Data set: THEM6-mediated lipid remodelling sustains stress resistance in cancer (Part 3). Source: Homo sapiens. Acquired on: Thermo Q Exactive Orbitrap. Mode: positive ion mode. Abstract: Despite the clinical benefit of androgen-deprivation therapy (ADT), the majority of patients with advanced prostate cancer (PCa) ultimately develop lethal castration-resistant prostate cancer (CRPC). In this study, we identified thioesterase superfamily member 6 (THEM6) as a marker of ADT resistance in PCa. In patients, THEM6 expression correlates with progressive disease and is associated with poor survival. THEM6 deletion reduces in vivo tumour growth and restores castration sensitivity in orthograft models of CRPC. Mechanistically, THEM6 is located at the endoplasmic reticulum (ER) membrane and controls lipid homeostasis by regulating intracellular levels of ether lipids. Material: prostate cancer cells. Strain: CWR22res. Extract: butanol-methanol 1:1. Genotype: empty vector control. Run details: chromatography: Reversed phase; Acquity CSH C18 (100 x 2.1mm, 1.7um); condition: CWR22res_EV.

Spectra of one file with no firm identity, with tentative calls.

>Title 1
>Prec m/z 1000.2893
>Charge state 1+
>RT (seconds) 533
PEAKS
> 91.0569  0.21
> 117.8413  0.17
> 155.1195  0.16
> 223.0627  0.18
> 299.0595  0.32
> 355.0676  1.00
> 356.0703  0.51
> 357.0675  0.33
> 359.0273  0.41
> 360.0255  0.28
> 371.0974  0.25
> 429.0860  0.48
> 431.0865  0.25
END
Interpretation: Likely siloxane background ion.

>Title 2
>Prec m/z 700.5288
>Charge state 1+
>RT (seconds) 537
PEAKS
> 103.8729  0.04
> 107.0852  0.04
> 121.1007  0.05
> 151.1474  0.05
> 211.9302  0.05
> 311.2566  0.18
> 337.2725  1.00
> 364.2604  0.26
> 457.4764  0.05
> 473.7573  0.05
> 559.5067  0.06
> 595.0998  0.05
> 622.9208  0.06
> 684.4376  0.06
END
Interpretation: Ion formula probably C39H75NO7P+. Likely class: Glycerophospholipids. A better scan would help confirm this.
Peak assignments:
  559.5067 = C37H67O3+
  457.4764 = C33H61+
  364.2604 = C18H39NO4P+
  337.2725 = C21H37O3+
  311.2566 = C19H35O3+
  151.1474 = C11H19+
  121.1007 = C9H13+
  107.0852 = C8H11+

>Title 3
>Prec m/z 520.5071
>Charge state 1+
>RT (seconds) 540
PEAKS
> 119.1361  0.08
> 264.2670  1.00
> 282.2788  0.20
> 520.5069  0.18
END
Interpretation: Likely the lipid Cer 34:1;O2 (C34H67NO3, [M+H-H2O]+).
Peak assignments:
  520.5069 = C34H66NO2+ precursor
  282.2788 = C18H36NO+
  264.2670 = C18H34N+

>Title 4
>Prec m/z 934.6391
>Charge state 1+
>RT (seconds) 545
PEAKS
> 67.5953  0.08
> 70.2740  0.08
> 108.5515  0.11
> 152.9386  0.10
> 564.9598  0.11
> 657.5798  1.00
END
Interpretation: Likely the lipid PI 40:3 (C49H89O13P, [M+NH4]+). A better scan would help confirm this.
Peak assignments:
  657.5798 = C43H77O4+

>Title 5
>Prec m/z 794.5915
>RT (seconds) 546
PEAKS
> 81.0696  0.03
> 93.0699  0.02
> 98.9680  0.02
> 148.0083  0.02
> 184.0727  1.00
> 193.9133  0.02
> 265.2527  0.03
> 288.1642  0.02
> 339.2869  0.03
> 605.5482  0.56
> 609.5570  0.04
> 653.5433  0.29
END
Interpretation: Ion formula probably C42H85NO10P+. Likely class: Glycerophospholipids.
Peak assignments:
  653.5433 = C36H78O7P+
  605.5482 = C39H73O4+
  184.0727 = C5H15NO4P+

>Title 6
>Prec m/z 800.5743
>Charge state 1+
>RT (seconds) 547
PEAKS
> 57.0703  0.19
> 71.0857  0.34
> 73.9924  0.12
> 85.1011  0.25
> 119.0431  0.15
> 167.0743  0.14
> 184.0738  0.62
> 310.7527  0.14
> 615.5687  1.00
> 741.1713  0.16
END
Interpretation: No confident match or formula.

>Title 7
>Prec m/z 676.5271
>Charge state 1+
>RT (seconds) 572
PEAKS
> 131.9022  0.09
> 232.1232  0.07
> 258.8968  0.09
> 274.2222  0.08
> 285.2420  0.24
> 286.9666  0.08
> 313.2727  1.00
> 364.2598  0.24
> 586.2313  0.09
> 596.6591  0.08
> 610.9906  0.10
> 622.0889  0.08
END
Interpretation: Ranked ion formulas (unconfirmed): C37H75NO7P+ (score 0.69, explains 49%). Top candidate: [M+H]+ of C37H74NO7P. Assuming C37H75NO7P+: main product ions: 364.2598 C18H39NO4P+, 313.2727 C19H37O3+, 285.2420 C17H33O3+.

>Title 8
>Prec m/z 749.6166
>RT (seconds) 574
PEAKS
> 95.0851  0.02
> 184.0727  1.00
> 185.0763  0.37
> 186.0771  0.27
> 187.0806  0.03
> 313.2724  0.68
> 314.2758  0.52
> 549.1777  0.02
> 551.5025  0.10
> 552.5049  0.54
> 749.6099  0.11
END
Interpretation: Ion formula probably C41H86N2O7P+. Another ion of the same compound would help confirm this.
Peak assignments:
  749.6099 = C41H86N2O7P+ precursor
  551.5025 = C35H67O4+
  313.2724 = C19H37O3+
  184.0727 = C5H15NO4P+

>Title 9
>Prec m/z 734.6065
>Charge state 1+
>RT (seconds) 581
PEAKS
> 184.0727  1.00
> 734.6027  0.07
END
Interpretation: Likely the lipid PC O-33:0 (C41H84NO7P, [M+H]+). A better scan would help confirm this.
Peak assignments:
  734.6027 = C41H85NO7P+ precursor
  184.0727 = C5H15NO4P+

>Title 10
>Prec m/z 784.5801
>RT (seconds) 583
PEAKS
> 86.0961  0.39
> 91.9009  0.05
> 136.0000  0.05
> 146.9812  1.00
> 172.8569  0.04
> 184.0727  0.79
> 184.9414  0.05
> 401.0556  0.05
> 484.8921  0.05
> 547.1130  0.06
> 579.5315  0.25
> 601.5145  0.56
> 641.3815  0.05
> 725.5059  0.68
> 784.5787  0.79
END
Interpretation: Ion formula probably C42H84NNaO8P+. Likely class: Glycerophospholipids.
Peak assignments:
  784.5787 = C42H84NNaO8P+ precursor
  725.5059 = C39H75NaO8P+ (loss of C3H9N)
  146.9812 = C2H5NaO4P+
  86.0961 = C5H12N+

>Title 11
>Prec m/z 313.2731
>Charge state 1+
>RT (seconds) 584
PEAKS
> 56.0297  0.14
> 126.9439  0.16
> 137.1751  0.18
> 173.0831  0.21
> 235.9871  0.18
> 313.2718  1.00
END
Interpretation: Ion formula C19H37O3+; adduct and structure open. May be an in-source fragment.

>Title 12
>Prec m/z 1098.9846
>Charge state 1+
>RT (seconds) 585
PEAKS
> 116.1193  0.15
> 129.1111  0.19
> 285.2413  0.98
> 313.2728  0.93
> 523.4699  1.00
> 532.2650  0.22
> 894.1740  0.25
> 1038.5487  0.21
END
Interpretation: Ion formula C66H132NO10+; adduct and structure open. Likely class: Glycerolipids. Another ion of the same compound would help confirm this.
Peak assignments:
  313.2728 = C19H37O3+
  285.2413 = C17H33O3+

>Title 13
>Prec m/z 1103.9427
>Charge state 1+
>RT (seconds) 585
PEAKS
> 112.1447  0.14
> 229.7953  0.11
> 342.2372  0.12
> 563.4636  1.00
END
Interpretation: Ion formula C66H128NaO10+; adduct and structure open. Another ion of the same compound would help confirm this. Much of the strong signal is not assigned to this ion.

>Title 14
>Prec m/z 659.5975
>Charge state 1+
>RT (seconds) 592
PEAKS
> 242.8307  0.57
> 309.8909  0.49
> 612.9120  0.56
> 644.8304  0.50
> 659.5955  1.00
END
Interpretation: Likely inorganic or metal-containing ion.

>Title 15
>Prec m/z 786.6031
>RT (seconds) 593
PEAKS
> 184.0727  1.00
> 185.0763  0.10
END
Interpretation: Ion formula probably C44H85NO8P+. Likely class: Glycerophospholipids. A better scan would help confirm this.
Peak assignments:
  184.0727 = C5H15NO4P+

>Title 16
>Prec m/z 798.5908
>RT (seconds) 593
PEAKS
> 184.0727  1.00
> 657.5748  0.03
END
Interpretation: Ion formula probably C45H83NO8P+.

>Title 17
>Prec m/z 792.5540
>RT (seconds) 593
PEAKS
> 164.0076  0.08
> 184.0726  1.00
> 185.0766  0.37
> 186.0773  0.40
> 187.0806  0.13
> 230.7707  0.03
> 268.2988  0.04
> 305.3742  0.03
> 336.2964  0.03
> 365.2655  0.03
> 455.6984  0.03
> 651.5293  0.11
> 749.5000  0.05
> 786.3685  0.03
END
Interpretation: Ion formula probably C43H80NNaO8P+. Likely class: Glycerophospholipids. Another ion of the same compound would help confirm this.
Peak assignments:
  651.5293 = C41H72NaO4+
  268.2988 = C18H38N+
  164.0076 = C2H8NNaO4P+

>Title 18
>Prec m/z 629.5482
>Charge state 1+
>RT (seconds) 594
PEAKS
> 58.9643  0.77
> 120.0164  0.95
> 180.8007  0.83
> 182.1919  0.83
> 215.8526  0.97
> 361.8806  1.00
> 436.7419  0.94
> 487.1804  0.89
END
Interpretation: Likely inorganic or metal-containing ion.

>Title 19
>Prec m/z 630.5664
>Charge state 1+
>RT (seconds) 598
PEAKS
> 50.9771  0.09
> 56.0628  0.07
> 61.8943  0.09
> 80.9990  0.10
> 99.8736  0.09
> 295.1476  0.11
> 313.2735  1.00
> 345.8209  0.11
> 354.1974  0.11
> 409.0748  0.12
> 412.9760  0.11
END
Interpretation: Ranked ion formulas (unconfirmed): C37H76NO6+ (score 0.31, explains 32%).

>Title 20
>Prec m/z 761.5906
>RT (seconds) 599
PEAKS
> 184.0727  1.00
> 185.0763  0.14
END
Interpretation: Likely the lipid PC 34:1 (C42H82NO8P, [M+H]+). The selected precursor is its M+1 isotope peak.

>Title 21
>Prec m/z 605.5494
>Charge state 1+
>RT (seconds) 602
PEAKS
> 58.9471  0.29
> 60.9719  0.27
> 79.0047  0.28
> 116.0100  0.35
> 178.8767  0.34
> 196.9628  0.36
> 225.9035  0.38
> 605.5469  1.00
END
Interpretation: Likely inorganic or metal-containing ion.

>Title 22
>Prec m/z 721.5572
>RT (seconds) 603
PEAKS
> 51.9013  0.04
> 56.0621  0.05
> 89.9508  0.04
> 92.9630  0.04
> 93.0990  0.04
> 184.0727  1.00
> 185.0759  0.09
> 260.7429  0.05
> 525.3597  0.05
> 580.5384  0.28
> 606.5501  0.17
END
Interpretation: Ion formula C39H79NO8P+; adduct and structure open. Likely class: Glycerophospholipids. The selected precursor is its M+1 isotope peak.

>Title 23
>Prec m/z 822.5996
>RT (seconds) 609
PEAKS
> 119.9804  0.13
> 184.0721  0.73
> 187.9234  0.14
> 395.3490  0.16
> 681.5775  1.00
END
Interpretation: Ion formula probably C47H85NO8P+.

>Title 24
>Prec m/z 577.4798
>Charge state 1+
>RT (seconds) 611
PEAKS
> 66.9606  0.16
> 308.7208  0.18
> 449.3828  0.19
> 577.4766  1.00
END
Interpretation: Ion formula C34H66NaO5+; adduct and structure open. Another ion of the same compound would help confirm this.

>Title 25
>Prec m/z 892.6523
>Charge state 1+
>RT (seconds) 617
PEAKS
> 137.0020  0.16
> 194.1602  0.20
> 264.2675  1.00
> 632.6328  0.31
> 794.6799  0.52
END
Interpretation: Likely the lipid SHexCer 42:1;O2 (C48H93NO11S, [M+H]+).
Peak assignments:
  632.6328 = C42H82NO2+
  264.2675 = C18H34N+
